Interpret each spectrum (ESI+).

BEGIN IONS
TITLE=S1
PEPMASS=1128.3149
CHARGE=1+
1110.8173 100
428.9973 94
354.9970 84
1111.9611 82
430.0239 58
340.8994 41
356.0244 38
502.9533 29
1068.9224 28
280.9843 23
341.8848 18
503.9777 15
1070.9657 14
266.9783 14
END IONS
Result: Likely siloxane background ion. A better scan would help confirm this. (p = 0.93). Retention time: 1524 s.

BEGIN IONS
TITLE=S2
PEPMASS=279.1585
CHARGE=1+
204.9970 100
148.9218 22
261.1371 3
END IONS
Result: The ion is C16H23O4+. A better scan would help confirm this. Much of the strong signal is not assigned to this ion. Retention time: 1485 s.

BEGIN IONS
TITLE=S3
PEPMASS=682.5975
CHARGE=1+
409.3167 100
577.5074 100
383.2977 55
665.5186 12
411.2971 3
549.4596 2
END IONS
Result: Best ion formula, uncertain: C41H80NO6+. Retention time: 1477 s.

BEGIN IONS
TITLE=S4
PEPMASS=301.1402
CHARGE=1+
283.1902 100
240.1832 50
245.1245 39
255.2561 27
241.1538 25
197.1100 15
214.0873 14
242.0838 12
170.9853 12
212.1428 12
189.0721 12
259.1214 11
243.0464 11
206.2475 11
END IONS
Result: The ion is C16H22NaO4+. This ion alone may not settle the call. Much of the strong signal is not assigned to this ion. Retention time: 1482 s.

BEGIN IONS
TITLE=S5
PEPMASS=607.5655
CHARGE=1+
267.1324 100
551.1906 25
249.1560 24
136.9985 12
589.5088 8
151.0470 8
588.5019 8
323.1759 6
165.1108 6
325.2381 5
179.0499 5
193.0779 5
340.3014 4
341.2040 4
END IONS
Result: The ion is C39H75O4+. A better scan would help confirm this. Retention time: 1492 s.

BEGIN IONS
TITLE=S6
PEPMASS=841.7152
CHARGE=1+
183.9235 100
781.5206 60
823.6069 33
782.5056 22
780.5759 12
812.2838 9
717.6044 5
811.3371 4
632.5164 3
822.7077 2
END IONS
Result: Best ion formula, uncertain: C49H98N2O6P+. A better scan would help confirm this. Much of the strong signal is not assigned to this ion. Retention time: 1469 s.

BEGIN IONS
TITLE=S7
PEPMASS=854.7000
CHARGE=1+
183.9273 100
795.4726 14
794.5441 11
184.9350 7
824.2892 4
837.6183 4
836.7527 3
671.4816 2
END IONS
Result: Best ion formula, uncertain: C50H97NO7P+. A better scan would help confirm this. Much of the strong signal is not assigned to this ion. Retention time: 1450 s.

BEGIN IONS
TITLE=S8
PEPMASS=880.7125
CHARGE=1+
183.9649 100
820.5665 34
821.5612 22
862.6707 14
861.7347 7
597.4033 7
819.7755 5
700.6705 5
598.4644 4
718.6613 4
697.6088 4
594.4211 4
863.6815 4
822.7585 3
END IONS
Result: Tentatively the lipid PC O-44:4 (C52H98NO7P, [M+H]+). A better scan would help confirm this. (p = 0.63). Retention time: 1501 s.
Annotated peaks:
700.6705: C43H91NO3P+
183.9649: C2H3NO7P+

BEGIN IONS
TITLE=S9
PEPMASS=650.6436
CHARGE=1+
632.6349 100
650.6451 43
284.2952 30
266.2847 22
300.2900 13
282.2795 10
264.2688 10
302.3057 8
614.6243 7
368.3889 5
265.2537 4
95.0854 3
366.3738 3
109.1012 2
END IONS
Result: Tentatively the lipid Cer 42:1;O2 (C42H83NO3, [M+H]+). (p = 0.66). Retention time: 1482 s.
Annotated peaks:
650.6451: C42H84NO3+ (precursor)
632.6349: C42H82NO2+
614.6243: C42H80NO+
368.3889: C24H50NO+
302.3057: C18H40NO2+
300.2900: C18H38NO2+
284.2952: C18H38NO+
282.2795: C18H36NO+
266.2847: C18H36N+
264.2688: C18H34N+

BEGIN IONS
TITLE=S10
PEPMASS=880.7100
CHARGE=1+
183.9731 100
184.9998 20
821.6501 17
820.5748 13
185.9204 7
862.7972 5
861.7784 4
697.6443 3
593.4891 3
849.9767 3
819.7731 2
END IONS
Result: Best ion formula, uncertain: C52H99NO7P+. A better scan would help confirm this. Much of the strong signal is not assigned to this ion. Retention time: 1451 s.

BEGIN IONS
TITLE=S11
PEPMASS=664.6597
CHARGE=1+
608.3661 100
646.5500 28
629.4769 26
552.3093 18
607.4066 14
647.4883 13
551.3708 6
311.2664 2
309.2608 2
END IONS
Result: The ion is C43H86NO3+. A better scan would help confirm this. Much of the strong signal is not assigned to this ion. Retention time: 1535 s.

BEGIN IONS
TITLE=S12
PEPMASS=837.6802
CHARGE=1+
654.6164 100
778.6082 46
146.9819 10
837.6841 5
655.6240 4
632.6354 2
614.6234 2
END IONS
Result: Likely the lipid SM 42:1;O2 (C47H95N2O6P, [M+Na]+). (p = 0.83). Retention time: 1473 s.
Annotated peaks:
837.6841: C47H95N2NaO6P+ (precursor)
778.6082: C44H86NNaO6P+
146.9819: C2H5NaO4P+

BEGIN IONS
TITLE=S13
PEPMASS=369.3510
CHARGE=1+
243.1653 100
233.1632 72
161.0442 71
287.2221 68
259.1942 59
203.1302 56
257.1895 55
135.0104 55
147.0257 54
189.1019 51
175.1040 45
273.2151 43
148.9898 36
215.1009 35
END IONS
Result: The ion is C27H45+. A better scan would help confirm this. Much of the strong signal is not assigned to this ion. Retention time: 1508 s.

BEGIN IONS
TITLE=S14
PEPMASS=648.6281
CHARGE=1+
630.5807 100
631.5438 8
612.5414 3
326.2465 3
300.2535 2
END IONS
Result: The ion is C42H82NO3+. A better scan would help confirm this. Much of the strong signal is not assigned to this ion. Retention time: 1471 s.

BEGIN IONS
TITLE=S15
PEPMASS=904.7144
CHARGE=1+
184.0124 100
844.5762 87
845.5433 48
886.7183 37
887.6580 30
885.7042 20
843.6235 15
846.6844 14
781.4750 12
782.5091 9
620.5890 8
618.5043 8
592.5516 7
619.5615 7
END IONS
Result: Best ion formula, uncertain: C54H99NO7P+. A better scan would help confirm this. Retention time: 1452 s.

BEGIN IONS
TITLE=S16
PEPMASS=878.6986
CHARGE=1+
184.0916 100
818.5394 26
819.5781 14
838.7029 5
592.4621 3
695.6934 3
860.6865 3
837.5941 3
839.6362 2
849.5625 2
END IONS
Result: Best ion formula, uncertain: C52H97NO7P+. A better scan would help confirm this. Much of the strong signal is not assigned to this ion. Retention time: 1454 s.

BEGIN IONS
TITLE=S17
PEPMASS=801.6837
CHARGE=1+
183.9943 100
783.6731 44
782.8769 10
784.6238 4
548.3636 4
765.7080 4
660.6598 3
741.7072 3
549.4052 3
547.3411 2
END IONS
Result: Best ion formula, uncertain: C46H94N2O6P+. Retention time: 1500 s.

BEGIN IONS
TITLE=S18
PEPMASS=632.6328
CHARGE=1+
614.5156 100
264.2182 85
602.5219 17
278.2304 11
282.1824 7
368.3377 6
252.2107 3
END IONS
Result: The ion is C42H82NO2+. A better scan would help confirm this. Much of the strong signal is not assigned to this ion. Retention time: 1505 s.

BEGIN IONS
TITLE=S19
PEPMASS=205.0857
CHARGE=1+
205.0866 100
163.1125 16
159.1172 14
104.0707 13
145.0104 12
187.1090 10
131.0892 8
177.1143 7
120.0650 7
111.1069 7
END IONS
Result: Best ion formula, uncertain: C12H13O3+. A better scan would help confirm this. Retention time: 1531 s.

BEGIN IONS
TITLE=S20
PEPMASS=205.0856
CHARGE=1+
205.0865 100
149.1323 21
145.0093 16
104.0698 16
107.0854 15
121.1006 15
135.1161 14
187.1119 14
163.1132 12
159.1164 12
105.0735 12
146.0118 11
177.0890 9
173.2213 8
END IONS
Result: Best ion formula, uncertain: C12H13O3+. A better scan would help confirm this. Retention time: 1501 s.

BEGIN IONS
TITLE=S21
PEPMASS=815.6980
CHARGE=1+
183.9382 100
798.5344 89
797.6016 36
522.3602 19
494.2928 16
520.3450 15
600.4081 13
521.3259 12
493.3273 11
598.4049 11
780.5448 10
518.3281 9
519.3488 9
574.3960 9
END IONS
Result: Best ion formula, uncertain: C47H96N2O6P+. A better scan would help confirm this. Much of the strong signal is not assigned to this ion. Retention time: 1542 s.

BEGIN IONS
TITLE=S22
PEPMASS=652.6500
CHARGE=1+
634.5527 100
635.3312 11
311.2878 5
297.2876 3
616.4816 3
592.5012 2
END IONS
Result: Best ion formula, uncertain: C42H84NO3+. The selected precursor is its M+2 isotope peak. Retention time: 1513 s.

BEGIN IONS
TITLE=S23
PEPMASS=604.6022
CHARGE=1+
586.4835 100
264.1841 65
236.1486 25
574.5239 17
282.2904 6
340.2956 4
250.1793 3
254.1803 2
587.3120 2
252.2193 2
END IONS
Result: The ion is C40H78NO2+. A better scan would help confirm this. Much of the strong signal is not assigned to this ion. Retention time: 1471 s.

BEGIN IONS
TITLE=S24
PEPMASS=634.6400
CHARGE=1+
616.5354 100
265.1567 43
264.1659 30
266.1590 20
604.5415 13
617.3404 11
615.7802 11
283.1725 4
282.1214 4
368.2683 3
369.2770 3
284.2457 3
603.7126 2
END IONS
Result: Best ion formula, uncertain: C42H82NO2+. The selected precursor is its M+2 isotope peak. Retention time: 1519 s.

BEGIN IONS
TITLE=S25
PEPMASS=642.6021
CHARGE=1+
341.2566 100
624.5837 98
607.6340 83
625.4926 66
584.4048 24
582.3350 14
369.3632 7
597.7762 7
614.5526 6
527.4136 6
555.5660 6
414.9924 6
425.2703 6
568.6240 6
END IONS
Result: Best ion formula, uncertain: C39H80NO5+. Retention time: 1497 s.

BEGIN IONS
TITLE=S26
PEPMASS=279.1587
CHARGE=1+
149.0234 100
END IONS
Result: C16H23O4+; most likely C16H22O4 as [M+H]+. No structure assigned. Likely class: Benzene and substituted derivatives. A better scan would help confirm this. (p = 0.76). Retention time: 1537 s.
Ranked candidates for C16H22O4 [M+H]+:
Dibutyl phthalate, CCCCOC(=O)c1ccccc1C(=O)OCCCC: 0.25
Diisobutyl phthalate, CC(C)COC(=O)c1ccccc1C(=O)OCC(C)C: 0.06
Octyl hydrogen phthalate, CCCCCCCCOC(=O)c1ccccc1C(=O)O: 0.06
other: 0.63
Annotated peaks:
149.0234: C8H5O3+

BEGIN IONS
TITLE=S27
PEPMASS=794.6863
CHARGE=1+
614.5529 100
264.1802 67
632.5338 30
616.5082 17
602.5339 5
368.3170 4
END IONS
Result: The ion is C48H92NO7+. A better scan would help confirm this. Retention time: 1458 s.

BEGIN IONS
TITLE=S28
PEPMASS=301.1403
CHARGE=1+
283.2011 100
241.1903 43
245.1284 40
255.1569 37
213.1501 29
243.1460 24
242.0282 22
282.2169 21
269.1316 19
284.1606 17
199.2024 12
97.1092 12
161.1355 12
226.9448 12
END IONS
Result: The ion is C16H22NaO4+. This ion alone may not settle the call. Much of the strong signal is not assigned to this ion. Retention time: 1506 s.

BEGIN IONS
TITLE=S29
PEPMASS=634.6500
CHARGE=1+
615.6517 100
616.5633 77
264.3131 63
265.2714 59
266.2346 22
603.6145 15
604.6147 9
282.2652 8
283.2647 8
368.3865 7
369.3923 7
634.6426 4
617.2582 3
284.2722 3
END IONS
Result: The ion is C42H84NO2+. A better scan would help confirm this. Much of the strong signal is not assigned to this ion. Retention time: 1509 s.

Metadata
MS platform: LTQ Velos ETD
Method: LC-MS/MS lipidomics, positive mode
Run type: pooled QC
Data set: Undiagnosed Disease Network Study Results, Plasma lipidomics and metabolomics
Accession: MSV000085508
